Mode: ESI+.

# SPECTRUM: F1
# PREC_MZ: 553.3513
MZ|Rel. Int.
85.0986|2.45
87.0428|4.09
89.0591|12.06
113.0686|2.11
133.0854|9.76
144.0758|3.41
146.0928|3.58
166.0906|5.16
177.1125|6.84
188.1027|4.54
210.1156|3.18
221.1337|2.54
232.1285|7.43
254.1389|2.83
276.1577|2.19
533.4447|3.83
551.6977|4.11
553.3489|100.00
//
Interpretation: Tentative composition C32H50NaO6+. This scan alone may not settle the call. Retention time: 7.8 min.

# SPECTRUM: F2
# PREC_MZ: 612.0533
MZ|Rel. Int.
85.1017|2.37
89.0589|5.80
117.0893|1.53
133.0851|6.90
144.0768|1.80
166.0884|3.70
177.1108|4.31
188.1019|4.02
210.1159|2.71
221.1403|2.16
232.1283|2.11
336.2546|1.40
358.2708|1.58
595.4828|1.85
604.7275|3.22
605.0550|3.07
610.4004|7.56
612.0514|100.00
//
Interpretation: Fragments with one fitting formula: 133.0851 C6H13O3+, 89.0589 C4H9O2+. Often a marker: 133.0851 (polyethylene glycol unit), 89.0589 (polyethylene glycol unit); isomers are possible. No formula scored well. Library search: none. Retention time: 7.8 min.

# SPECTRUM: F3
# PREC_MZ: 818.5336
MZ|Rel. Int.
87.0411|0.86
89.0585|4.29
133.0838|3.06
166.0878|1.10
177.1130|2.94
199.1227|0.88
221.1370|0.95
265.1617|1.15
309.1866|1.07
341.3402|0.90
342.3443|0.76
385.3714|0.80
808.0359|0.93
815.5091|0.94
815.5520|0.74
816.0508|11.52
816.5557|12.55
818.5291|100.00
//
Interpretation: Tentative composition C46H77NO9P+. This scan alone may not settle the call. Retention time: 7.8 min.

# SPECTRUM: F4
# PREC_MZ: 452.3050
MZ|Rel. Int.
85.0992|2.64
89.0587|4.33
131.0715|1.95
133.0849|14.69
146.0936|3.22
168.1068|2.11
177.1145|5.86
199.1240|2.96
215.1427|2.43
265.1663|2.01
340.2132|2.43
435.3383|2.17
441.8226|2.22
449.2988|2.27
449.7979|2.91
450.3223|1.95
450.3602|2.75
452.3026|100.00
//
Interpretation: Fragments with one fitting formula: 89.0587 C4H9O2+. Often a marker: 89.0587 (polyethylene glycol unit); isomers are possible. No formula scored well. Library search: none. Retention time: 7.6 min.

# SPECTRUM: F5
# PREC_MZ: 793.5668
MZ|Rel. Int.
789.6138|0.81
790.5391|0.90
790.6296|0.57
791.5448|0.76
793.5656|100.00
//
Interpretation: Tentative composition C40H82NaO13+. Another ion of the same compound would help confirm this. Retention time: 7.6 min.

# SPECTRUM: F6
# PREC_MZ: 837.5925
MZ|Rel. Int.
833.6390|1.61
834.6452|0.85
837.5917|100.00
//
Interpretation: Tentative composition C42H86NaO14+. Another ion of the same compound would help confirm this. Retention time: 7.6 min.

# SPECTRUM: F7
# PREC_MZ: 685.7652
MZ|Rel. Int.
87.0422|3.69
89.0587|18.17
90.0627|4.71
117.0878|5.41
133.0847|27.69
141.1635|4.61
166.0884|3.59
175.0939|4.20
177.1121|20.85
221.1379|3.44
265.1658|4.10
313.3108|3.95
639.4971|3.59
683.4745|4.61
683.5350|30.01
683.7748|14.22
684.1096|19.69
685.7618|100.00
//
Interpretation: Fragments with one fitting formula: 141.1635 C10H21+, 89.0587 C4H9O2+. Often a marker: 89.0587 (polyethylene glycol unit); isomers are possible. No formula scored well. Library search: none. Retention time: 7.7 min.

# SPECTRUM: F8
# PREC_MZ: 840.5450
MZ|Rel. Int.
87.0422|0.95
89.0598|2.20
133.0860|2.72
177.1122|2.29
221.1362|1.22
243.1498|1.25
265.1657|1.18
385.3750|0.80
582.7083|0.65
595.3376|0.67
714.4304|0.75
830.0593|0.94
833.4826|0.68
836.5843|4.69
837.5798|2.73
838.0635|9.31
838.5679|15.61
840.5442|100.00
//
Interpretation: Fragments with one fitting formula: 133.0860 C6H13O3+, 89.0598 C4H9O2+. Often a marker: 133.0860 (polyethylene glycol unit); isomers are possible. No formula scored well. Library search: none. Retention time: 7.8 min.

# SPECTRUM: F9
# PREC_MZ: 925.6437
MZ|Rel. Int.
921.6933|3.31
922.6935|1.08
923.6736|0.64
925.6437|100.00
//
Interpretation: Tentative composition C46H94NaO16+. Another ion of the same compound would help confirm this. Retention time: 7.5 min.

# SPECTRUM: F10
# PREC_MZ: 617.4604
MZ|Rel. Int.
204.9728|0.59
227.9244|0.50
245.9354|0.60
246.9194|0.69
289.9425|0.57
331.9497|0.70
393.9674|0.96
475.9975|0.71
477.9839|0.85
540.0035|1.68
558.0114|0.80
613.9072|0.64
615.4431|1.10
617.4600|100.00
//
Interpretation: Ion formula C32H66NaO9+; adduct and structure open. Another ion of the same compound would help confirm this. Retention time: 7.7 min.

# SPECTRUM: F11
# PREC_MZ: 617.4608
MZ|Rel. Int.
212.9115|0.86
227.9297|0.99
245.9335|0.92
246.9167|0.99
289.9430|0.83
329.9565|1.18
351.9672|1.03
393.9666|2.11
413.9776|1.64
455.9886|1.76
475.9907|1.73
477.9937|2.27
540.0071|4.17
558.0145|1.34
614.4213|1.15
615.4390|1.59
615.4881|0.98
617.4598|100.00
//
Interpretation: Ion formula C32H66NaO9+; adduct and structure open. Another ion of the same compound would help confirm this. Retention time: 7.7 min.

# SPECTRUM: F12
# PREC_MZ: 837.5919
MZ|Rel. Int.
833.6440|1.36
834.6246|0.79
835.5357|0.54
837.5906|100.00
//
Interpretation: Tentative composition C42H86NaO14+. Another ion of the same compound would help confirm this. Retention time: 7.6 min.

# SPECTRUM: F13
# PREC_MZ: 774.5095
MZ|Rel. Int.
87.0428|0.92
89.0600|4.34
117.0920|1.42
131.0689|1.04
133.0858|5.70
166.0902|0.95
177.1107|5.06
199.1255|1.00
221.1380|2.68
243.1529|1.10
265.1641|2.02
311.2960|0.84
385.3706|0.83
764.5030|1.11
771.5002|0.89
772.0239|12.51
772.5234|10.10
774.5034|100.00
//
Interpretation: Fragments with one fitting formula: 133.0858 C6H13O3+, 89.0600 C4H9O2+. Often a marker: 133.0858 (polyethylene glycol unit), 89.0600 (polyethylene glycol unit); isomers are possible. No formula scored well. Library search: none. Retention time: 7.8 min.

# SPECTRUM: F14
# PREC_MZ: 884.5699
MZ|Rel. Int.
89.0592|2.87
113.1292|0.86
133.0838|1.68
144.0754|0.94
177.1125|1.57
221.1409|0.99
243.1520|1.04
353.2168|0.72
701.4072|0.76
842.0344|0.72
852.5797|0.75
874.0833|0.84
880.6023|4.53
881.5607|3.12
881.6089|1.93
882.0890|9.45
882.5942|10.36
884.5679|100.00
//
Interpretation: Fragments with one fitting formula: 144.0754 C5H10N3O2+, 89.0592 C4H9O2+. Often a marker: 89.0592 (polyethylene glycol unit); isomers are possible. No formula scored well. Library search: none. Retention time: 7.8 min.

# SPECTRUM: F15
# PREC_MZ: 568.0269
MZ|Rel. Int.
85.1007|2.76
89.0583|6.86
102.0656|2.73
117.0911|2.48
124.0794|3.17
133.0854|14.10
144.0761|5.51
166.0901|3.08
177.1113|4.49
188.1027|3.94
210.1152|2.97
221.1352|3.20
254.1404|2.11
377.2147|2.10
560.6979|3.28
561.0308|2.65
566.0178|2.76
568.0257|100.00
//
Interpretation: Fragments with one fitting formula: 144.0761 C5H10N3O2+, 133.0854 C6H13O3+, 117.0911 C6H13O2+, 102.0656 C3H8N3O+, 85.1007 C6H13+. Often a marker: 133.0854 (polyethylene glycol unit); isomers are possible. No formula scored well. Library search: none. Retention time: 7.8 min.

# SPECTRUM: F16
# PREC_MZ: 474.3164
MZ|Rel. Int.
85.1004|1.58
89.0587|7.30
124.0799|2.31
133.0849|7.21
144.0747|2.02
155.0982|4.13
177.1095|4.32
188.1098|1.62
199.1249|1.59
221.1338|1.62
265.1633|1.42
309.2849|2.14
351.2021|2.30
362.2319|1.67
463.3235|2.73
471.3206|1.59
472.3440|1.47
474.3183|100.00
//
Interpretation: Fragments with one fitting formula: 89.0587 C4H9O2+, 85.1004 C6H13+. Often a marker: 89.0587 (polyethylene glycol unit); isomers are possible. No formula scored well. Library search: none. Retention time: 7.6 min.

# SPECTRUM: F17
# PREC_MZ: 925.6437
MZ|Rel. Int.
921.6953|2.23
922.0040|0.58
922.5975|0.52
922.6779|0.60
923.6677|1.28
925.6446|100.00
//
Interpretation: Tentative composition C46H94NaO16+. Another ion of the same compound would help confirm this. Retention time: 7.6 min.

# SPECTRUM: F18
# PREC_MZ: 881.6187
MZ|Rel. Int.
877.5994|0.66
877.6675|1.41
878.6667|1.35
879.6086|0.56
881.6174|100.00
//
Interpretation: Tentative composition C44H90NaO15+. Another ion of the same compound would help confirm this. Retention time: 7.6 min.

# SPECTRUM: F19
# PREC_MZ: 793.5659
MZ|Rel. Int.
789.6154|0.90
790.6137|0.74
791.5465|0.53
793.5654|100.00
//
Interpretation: Tentative composition C40H82NaO13+. Another ion of the same compound would help confirm this. Retention time: 7.6 min.

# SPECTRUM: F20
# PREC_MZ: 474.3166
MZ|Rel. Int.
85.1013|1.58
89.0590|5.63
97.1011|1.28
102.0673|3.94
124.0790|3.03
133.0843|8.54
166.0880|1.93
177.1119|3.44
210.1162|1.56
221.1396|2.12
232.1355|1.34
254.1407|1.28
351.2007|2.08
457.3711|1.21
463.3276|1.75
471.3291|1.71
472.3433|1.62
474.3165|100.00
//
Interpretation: Fragments with one fitting formula: 97.1011 C7H13+, 89.0590 C4H9O2+, 85.1013 C6H13+. Often a marker: 89.0590 (polyethylene glycol unit); isomers are possible. No formula scored well. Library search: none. Retention time: 7.6 min.

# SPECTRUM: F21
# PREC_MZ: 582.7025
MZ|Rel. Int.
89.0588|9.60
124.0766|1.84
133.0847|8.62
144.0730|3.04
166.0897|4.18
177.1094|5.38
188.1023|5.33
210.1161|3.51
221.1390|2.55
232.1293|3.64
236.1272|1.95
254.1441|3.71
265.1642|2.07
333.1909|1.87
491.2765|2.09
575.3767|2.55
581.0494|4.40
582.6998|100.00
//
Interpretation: Fragments with one fitting formula: 89.0588 C4H9O2+. Often a marker: 89.0588 (polyethylene glycol unit); isomers are possible. No formula scored well. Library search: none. Retention time: 7.8 min.

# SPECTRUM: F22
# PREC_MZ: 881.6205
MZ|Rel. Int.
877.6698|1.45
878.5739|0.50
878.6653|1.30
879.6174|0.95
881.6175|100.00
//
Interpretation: Tentative composition C44H90NaO15+. Another ion of the same compound would help confirm this. Retention time: 7.6 min.

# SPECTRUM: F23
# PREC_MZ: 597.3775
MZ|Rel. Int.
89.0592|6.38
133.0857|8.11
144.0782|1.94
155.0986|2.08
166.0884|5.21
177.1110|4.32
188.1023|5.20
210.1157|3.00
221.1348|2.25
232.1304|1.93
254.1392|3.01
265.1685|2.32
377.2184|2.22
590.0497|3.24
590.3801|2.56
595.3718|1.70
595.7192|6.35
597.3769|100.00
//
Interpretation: Fragments with one fitting formula: 133.0857 C6H13O3+, 89.0592 C4H9O2+. Often a marker: 133.0857 (polyethylene glycol unit), 89.0592 (polyethylene glycol unit); isomers are possible. No formula scored well. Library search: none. Retention time: 7.8 min.

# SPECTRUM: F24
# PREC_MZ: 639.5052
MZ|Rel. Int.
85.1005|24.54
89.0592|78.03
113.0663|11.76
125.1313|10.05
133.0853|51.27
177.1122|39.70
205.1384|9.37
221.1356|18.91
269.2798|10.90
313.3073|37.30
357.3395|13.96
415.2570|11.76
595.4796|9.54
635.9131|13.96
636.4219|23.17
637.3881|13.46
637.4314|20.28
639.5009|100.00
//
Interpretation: Main product ions: 313.3073 C20H41O2+, 125.1313 C9H17+, 85.1005 C6H13+. Tentative composition C34H71O10+. Confidence 0.58. Retention time: 7.7 min.
Ranked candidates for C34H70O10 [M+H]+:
- CCCCCCCCCCCCCCCCOCCOCCOCCOCCOCCOCCOCCOCCOCCO, p=0.21
- CC(C)(C)OCCCCCCCCCCCCCCOCCOCCOCCOCCOCCOCCOCCOCCO, p=0.04
- not listed, p=0.75

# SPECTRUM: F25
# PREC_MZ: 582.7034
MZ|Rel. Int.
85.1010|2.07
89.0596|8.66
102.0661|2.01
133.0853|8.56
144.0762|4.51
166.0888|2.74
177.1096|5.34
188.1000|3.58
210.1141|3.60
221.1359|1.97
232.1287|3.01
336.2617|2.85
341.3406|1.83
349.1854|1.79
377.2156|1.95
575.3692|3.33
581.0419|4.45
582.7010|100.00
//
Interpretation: Fragments with one fitting formula: 144.0762 C5H10N3O2+, 133.0853 C6H13O3+, 89.0596 C4H9O2+, 85.1010 C6H13+. Often a marker: 133.0853 (polyethylene glycol unit), 89.0596 (polyethylene glycol unit); isomers are possible. No formula scored well. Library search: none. Retention time: 7.8 min.
